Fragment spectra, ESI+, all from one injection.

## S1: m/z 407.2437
strong (>30%): 407.2424 [C23H35O6+ (precursor)]
medium (5-30%): 67.0546 [C5H7+] 81.0702 [C6H9+] 93.0700 [C7H9+] 95.0857 [C7H11+] 99.0443 [C5H7O2+] 107.0856 [C8H11+] 109.0649 [C7H9O+] 109.1014 [C8H13+] 125.0962 [C8H13O+] 155.1070 [C9H15O2+] 173.1177 [C9H17O3+] 251.1254 333.2039
Annotation: Tentative composition C23H35O6+. Another ion of the same compound would help confirm this. Confidence 0.54. RT 3.2 min.

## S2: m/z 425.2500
strong (>30%): 425.2527 [C21H38NaO7+ (precursor)]
medium (5-30%): 81.0701 [C6H9+] 93.0700 [C7H9+] 95.0857 [C7H11+] 99.0441 [C5H7O2+] 107.0856 [C8H11+] 109.0649 [C7H9O+] 109.1013 [C8H13+] 125.0963 [C8H13O+] 135.0804 [C9H11O+] 135.1167 [C10H15+] 159.0445 [C10H7O2+] 163.1118 [C11H15O+] 227.1277 [C12H19O4+]
Annotation: Tentative composition C21H38NaO7+. A better scan would help confirm this. Confidence 0.74. RT 3.2 min.

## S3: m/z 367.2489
strong (>30%): 99.0442 [C5H7O2+] 180.9898 275.2003 [C18H27O2+ (loss of C3H8O3)]
medium (5-30%): 71.0495 [C4H7O+] 81.0701 [C6H9+] 93.0700 [C7H9+] 95.0856 [C7H11+] 105.0700 [C8H9+] 107.0856 [C8H11+] 119.0856 [C9H11+] 133.1012 [C10H13+] 137.0961 [C9H13O+] 149.0963 [C10H13O+] 165.0912 [C10H13O2+]
Annotation: A weak lead: MG 18:4;O, C21H34O5, [M+H]+. A better scan would help confirm this. Confidence 0.60. RT 3.2 min.

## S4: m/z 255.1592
strong (>30%): 195.1380 [C12H19O2+ (loss of C2H4O2)]
medium (5-30%): 57.0704 [C4H9+] 95.0856 [C7H11+] 109.1013 [C8H13+] 137.0962 [C9H13O+] 139.0754 [C8H11O2+] 149.1326 [C11H17+] 151.1483 [C11H19+] 167.1431 [C11H19O+ (loss of C3H4O3)] 196.1414 255.1591 [C14H23O4+ (precursor)]
weak (<5%): 107.0855 [C8H11+] 125.0962 [C8H13O+] 135.0805 [C9H11O+]
Annotation: Ion C14H23O4+, likely [M+H]+ of C14H22O4; structure open. Confidence 0.89. RT 3.3 min.

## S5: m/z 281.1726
strong (>30%): 281.1738 [C16H25O4+ (precursor)]
medium (5-30%): 71.0859 [C5H11+] 81.0701 [C6H9+] 93.0700 [C7H9+] 95.0856 [C7H11+] 99.0806 [C6H11O+] 107.0493 [C7H7O+] 107.0856 [C8H11+] 109.0649 [C7H9O+] 109.1013 [C8H13+] 111.0805 [C7H11O+] 133.0648 [C9H9O+] 211.0756 263.1655 [C16H23O3+ (loss of H2O)]
Annotation: Tentative composition C16H25O4+. Confidence 0.73. RT 3.3 min.

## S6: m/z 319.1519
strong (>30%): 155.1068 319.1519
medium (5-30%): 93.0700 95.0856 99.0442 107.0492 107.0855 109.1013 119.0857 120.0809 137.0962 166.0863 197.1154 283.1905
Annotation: By mass alone: 120.0809 C8H10N+, 119.0857 C9H11+, 109.1013 C8H13+, 107.0855 C8H11+, 95.0856 C7H11+, 93.0700 C7H9+. RT 3.3 min.

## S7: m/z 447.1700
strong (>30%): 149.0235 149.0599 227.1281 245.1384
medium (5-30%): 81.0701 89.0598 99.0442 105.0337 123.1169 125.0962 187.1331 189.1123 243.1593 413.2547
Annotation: By mass alone: 123.1169 C9H15+, 89.0598 C4H9O2+, 81.0701 C6H9+. RT 3.3 min.

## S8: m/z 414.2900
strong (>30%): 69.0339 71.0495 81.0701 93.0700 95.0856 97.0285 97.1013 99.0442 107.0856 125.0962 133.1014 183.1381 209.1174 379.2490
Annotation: By mass alone: 133.1014 C10H13+, 107.0856 C8H11+, 97.1013 C7H13+, 95.0856 C7H11+, 93.0700 C7H9+, 81.0701 C6H9+, 71.0495 C4H7O+, 69.0339 C4H5O+. RT 3.3 min.

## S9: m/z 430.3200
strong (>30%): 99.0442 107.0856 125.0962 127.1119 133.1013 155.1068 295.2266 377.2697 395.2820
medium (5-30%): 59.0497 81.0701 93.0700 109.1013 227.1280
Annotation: Precursor loses H2O + NH3 to 395.2820. By mass alone: 133.1013 C10H13+, 127.1119 C8H15O+, 109.1013 C8H13+, 107.0856 C8H11+, 93.0700 C7H9+, 81.0701 C6H9+, 59.0497 C3H7O+. RT 3.3 min.

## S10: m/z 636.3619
strong (>30%): 97.1013 [C7H13+] 125.0962 [C8H13O+] 151.0756 [C9H11O2+] 189.1122 [C9H17O4+] 227.1281 [C12H19O4+]
medium (5-30%): 81.0702 [C6H9+] 83.0857 [C6H11+] 95.0856 [C7H11+] 107.0856 [C8H11+] 123.0805 [C8H11O+] 171.1019 [C9H15O3+] 245.1384 [C12H21O5+] 413.2168 [C21H33O8+] 415.2334 [C21H35O8+]
Annotation: Tentative composition C30H54NO13+. RT 3.3 min.

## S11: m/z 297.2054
strong (>30%): 67.0546 [C5H7+] 81.0701 [C6H9+] 93.0700 [C7H9+] 95.0856 [C7H11+] 99.0806 [C6H11O+] 105.0336 [C7H5O+] 107.0856 [C8H11+] 109.1013 [C8H13+] 121.1013 [C9H13+] 125.0962 [C8H13O+] 155.1068 [C9H15O2+] 163.0755 [C10H11O2+]
medium (5-30%): 71.0859 [C5H11+] 119.0856 [C9H11+]
Annotation: The ion is C17H29O4+. A better scan would help confirm this. Confidence 0.94. RT 3.3 min.

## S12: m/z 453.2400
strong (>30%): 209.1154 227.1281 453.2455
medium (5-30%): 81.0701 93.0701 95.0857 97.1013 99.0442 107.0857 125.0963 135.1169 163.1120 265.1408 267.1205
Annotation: By mass alone: 163.1120 C11H15O+, 135.1169 C10H15+, 125.0963 C8H13O+, 107.0857 C8H11+, 97.1013 C7H13+, 95.0857 C7H11+, 93.0701 C7H9+, 81.0701 C6H9+. RT 3.3 min.

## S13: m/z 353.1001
strong (>30%): 353.1002 [C18H18NaO6+ (precursor)]
weak (<5%): 81.0699 [C6H9+] 93.0701 [C7H9+] 95.0856 [C7H11+] 99.0441 [C5H7O2+] 107.0856 [C8H11+] 109.0650 [C7H9O+] 109.1012 [C8H13+] 111.0804 [C7H11O+] 121.1014 [C9H13+] 123.0806 [C8H11O+] 125.0962 [C8H13O+] 135.0802 [C9H11O+] 149.0961 [C10H13O+]
Annotation: Tentative composition C18H18NaO6+. Confidence 0.56. RT 3.3 min.

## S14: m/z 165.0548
strong (>30%): 121.0285 [C7H5O2+ (loss of C2H4O)] 165.0549 [C9H9O3+ (precursor)]
medium (5-30%): 124.0871
weak (<5%): 81.0701 95.0856 105.0336 [C7H5O+ (loss of C2H4O2)] 106.0370 119.0857 122.0319 123.0805 137.0962
Annotation: Tentative composition C9H9O3+. Confidence 0.67. RT 3.3 min.

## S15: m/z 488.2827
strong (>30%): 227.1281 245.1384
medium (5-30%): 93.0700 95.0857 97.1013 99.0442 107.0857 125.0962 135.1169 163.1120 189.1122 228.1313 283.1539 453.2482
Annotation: By mass alone: 135.1169 C10H15+, 107.0857 C8H11+, 97.1013 C7H13+, 95.0857 C7H11+, 93.0700 C7H9+. Candidate ion formulas, none certain: C24H42NO9+ (92% of fragment height). RT 3.3 min.

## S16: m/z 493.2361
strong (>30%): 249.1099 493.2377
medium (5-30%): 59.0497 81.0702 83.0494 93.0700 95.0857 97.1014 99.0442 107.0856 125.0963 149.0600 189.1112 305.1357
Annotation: By mass alone: 125.0963 C8H13O+, 107.0856 C8H11+, 97.1014 C7H13+, 95.0857 C7H11+, 93.0700 C7H9+, 83.0494 C5H7O+, 81.0702 C6H9+, 59.0497 C3H7O+. RT 3.3 min.

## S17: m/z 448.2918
strong (>30%): 97.1013 [C7H13+] 123.1169 [C9H15+] 125.0962 [C8H13O+] 133.0649 [C9H9O+] 187.1330 [C10H19O3+] 189.1122 [C9H17O4+] 227.1280 [C12H19O4+] 243.1214 [C12H19O5+] 243.1579 [C13H23O4+] 245.1384 [C12H21O5+] 413.2539 [C22H37O7+ (loss of H2O + NH3)]
medium (5-30%): 81.0701 [C6H9+] 107.0856 [C8H11+] 133.1012 [C10H13+]
Annotation: Tentative composition C22H42NO8+. RT 3.3 min.

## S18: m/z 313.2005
strong (>30%): 81.0701 [C6H9+] 97.1013 [C7H13+] 107.0492 [C7H7O+] 107.0856 [C8H11+] 125.0962 [C8H13O+] 189.1122 [C9H17O4+]
medium (5-30%): 55.0548 [C4H7+] 67.0546 [C5H7+] 83.0857 [C6H11+] 93.0700 [C7H9+] 95.0856 [C7H11+] 109.1013 [C8H13+] 121.1012 [C9H13+] 277.2155
Annotation: Tentative composition C17H29O5+. Confidence 0.88. RT 3.3 min.

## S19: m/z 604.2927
strong (>30%): 95.0492 [C6H7O+] 143.0857 [C11H11+] 169.1013 [C13H13+] 227.1440 [C16H19O+]
medium (5-30%): 105.0700 [C8H9+] 117.0700 [C9H9+] 129.0701 [C10H9+] 141.0700 [C11H9+] 147.0805 [C10H11O+] 185.1326 [C14H17+] 209.1331 [C16H17+] 228.1472 287.1640 [C18H23O3+] 347.1858 [C20H27O5+]
Annotation: Tentative composition C28H46NO13+. A better scan would help confirm this. Confidence 0.60. RT 3.3 min.

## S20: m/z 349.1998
strong (>30%): 97.1013 [C7H13+] 125.0962 [C8H13O+] 149.0599 [C9H9O2+] 165.0549 [C9H9O3+] 189.1123 [C9H17O4+] 349.1992 [C20H29O5+ (precursor)]
medium (5-30%): 107.0856 [C8H11+] 121.0285 [C7H5O2+] 143.1068 [C8H15O2+] 150.0633 166.0583 171.1018 [C9H15O3+] 190.1156 313.2012
Annotation: Tentative composition C20H29O5+. A better scan would help confirm this. Confidence 0.80. RT 3.3 min.

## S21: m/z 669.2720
strong (>30%): 95.0492 [C6H7O+] 105.0699 [C8H9+] 141.0699 [C11H9+] 143.0858 [C11H11+] 169.1014 [C13H13+] 227.1438 [C16H19O+] 609.2527 [C28H42NaO13+ (loss of C2H4O2)] 669.2702 [C30H46NaO15+ (precursor)]
medium (5-30%): 67.0547 [C5H7+] 81.0700 [C6H9+] 83.0494 [C5H7O+] 117.0699 [C9H9+] 129.0699 [C10H9+] 131.0856 [C10H11+]
Annotation: Ion C30H46NaO15+, likely [M+Na]+ of C30H46O15; structure open. Another ion of the same compound would help confirm this. Confidence 0.86. RT 3.4 min.

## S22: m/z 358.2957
strong (>30%): 81.0702 [C6H9+] 93.0701 [C7H9+] 95.0857 [C7H11+] 99.0442 [C5H7O2+] 107.0857 [C8H11+] 109.0650 [C7H9O+] 109.1013 [C8H13+] 121.1013 [C9H13+] 123.0806 [C8H11O+] 125.0962 [C8H13O+] 149.0600 [C9H9O2+] 177.1640 [C13H21+] 209.1173 295.1901
Annotation: Ion C20H40NO4+, likely [M+NH4]+ of C20H36O4; structure open. A better scan would help confirm this. Confidence 0.78. RT 3.4 min.

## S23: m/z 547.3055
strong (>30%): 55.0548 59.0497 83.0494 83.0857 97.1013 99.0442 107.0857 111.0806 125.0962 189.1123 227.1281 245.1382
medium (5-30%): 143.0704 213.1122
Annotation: Candidate ion formulas, none certain: C34H43O6+ (100% of fragment height). Under C34H43O6+: peaks explained: 245.1382 C12H21O5+, 227.1281 C12H19O4+, 213.1122 C11H17O4+, 189.1123 C9H17O4+, 143.0704 C7H11O3+, 125.0962 C8H13O+, 111.0806 C7H11O+, 107.0857 C8H11+, 99.0442 C5H7O2+, 97.1013 C7H13+, 83.0857 C6H11+, 83.0494 C5H7O+, 59.0497 C3H7O+, 55.0548 C4H7+. RT 3.4 min.

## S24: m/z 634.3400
strong (>30%): 97.1013 [C7H13+] 125.0963 [C8H13O+] 139.0754 [C8H11O2+] 167.0706 [C9H11O3+] 189.1122 [C9H17O4+] 227.1281 [C12H19O4+]
medium (5-30%): 107.0857 [C8H11+] 111.0806 [C7H11O+] 171.1020 [C9H15O3+] 228.1308 245.1384 [C12H21O5+] 397.2236 [C21H33O7+] 411.2001 [C21H31O8+] 415.2339 [C21H35O8+]
Annotation: Tentative composition C30H52NO13+. Confidence 0.69. RT 3.4 min.

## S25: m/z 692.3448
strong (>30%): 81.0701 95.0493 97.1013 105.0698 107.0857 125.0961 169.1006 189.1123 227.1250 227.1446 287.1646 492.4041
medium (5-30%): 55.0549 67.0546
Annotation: By mass alone: 169.1006 C13H13+, 107.0857 C8H11+, 105.0698 C8H9+, 97.1013 C7H13+, 95.0493 C6H7O+, 81.0701 C6H9+, 67.0546 C5H7+, 55.0549 C4H7+. RT 3.4 min.

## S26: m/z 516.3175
strong (>30%): 59.0497 [C3H7O+] 71.0496 [C4H7O+] 81.0702 [C6H9+] 93.0701 [C7H9+] 95.0857 [C7H11+] 99.0442 [C5H7O2+] 107.0857 [C8H11+] 109.0649 [C7H9O+] 111.0805 [C7H11O+] 123.0807 [C8H11O+] 125.0962 [C8H13O+] 149.0965 [C10H13O+] 167.1068 [C10H15O2+] 227.1278 [C12H19O4+]
Annotation: Tentative composition C26H46NO9+. Confidence 0.51. RT 3.4 min.
Possible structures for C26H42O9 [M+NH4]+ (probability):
Pseudomonic acid D, CC(=CC(=O)OCCCCC=CCCC(=O)O)CC1OCC(CC2OC2C(C)C(C)O)C(O)C1O (0.43)
none of these (0.57)

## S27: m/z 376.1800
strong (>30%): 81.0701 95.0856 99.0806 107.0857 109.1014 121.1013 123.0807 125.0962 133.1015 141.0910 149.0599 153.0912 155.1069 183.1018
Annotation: By mass alone: 155.1069 C9H15O2+, 133.1015 C10H13+, 123.0807 C8H11O+, 121.1013 C9H13+, 109.1014 C8H13+, 107.0857 C8H11+, 95.0856 C7H11+, 81.0701 C6H9+. Candidate ion formulas, none certain: C17H30NO6S+ (100% of fragment height). RT 3.4 min.

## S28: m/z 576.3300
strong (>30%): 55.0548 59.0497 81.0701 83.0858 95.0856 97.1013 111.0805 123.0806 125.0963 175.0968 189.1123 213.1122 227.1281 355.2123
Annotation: By mass alone: 125.0963 C8H13O+, 97.1013 C7H13+, 95.0856 C7H11+, 83.0858 C6H11+, 81.0701 C6H9+, 59.0497 C3H7O+, 55.0548 C4H7+. Candidate ion formulas, none certain: C28H51NO9P+ (100% of fragment height); C35H46NO6+ (100% of fragment height). RT 3.4 min.

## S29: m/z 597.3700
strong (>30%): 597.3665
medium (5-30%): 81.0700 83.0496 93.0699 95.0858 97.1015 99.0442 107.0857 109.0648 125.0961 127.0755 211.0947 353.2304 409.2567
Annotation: By mass alone: 107.0857 C8H11+, 99.0442 C5H7O2+, 97.1015 C7H13+, 95.0858 C7H11+, 93.0699 C7H9+, 83.0496 C5H7O+, 81.0700 C6H9+. RT 3.4 min.

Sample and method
Sample origin: Homo sapiens
Acquired on: Q Exactive
Time: day 4
Method: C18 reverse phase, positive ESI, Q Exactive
Material: arm skin swab
Extract: ethanol-water (9:1)
